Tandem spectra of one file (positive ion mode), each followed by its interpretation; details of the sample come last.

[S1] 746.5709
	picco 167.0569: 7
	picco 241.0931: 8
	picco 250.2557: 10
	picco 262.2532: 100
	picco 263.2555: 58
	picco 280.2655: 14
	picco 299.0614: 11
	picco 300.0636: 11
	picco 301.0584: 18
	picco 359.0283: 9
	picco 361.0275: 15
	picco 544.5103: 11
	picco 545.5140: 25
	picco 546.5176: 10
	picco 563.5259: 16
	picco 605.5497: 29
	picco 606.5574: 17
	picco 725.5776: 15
Neutral losses: C2H8NO4P to 605.5497. Peaks explained: 605.5497 C39H73O4+, 262.2532 C18H32N+. C41H81NO8P+; most likely C41H80NO8P as [M+H]+. No structure assigned. (p = 0.76). Observed at 10.5 min.

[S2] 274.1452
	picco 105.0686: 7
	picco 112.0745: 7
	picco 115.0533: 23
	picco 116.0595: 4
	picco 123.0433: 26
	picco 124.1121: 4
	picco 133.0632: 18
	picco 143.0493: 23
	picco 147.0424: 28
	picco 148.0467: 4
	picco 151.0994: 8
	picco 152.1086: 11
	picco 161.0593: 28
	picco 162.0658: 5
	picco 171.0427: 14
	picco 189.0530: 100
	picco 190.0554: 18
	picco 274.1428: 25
Main product ions: 189.0530 C11H9O3+, 161.0593 C10H9O2+, 147.0424 C9H7O2+. Tentatively O=C(C=CC=Cc1ccc(O)c(O)c1)N1CCCCC1 (C16H19NO3, [M+H]+). (p = 0.65). Observed at 4.8 min.
Structure candidates for C16H19NO3 [M+H]+, most likely first: O=C(C=CC=Cc1ccc(O)c(O)c1)N1CCCCC1: 65%; O=C(C=CC=Cc1cccc(O)c1O)N1CCCCC1 (in silico): 3%; other: 32%

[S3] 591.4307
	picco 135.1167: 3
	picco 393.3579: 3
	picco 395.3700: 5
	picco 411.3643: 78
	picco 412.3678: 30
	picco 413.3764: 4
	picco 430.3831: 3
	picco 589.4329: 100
Neutral losses: C6H12O6 to 411.3643. Peaks explained: 411.3643 C29H47O+, 395.3700 C29H47+. Ion formula probably C35H59O7+. (p = 0.72). Observed at 8.5 min.
Structure candidates for C35H58O7 [M+H]+, most likely first: CCC(CCC(C)C1CCC2C3C(=O)C=C4CC(OC5OC(CO)C(O)C(O)C5O)CCC4(C)C3CCC12C)C(C)C: 29%; other: 71%

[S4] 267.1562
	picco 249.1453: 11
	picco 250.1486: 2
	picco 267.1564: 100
Neutral losses: H2O to 249.1453. C13H24NaO4+; most likely C13H24O4 as [M+Na]+. No structure assigned. (p = 0.76). Observed at 3.8 min.
Structure candidates for C13H24O4 [M+Na]+, most likely first: Brassylic acid, O=C(O)CCCCCCCCCCCC(=O)O: 26%; other: 74%

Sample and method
Sample origin: Homo sapiens
Mass spectrometer: maXis
Study design: Untargeted LC-MS/MS metabolomics of human fecal samples extracted with methanol.
Preparation in this study: Standard methanol extraction of feces; C18 reversed-phase UHPLC; Bruker maXis Impact Q-TOF, positive mode LC-MS/MS.
Run details: extract: methanol; method: C18 RP-UHPLC, positive mode, maXis Impact; material: feces
Title: DDW fecal samples
Accession: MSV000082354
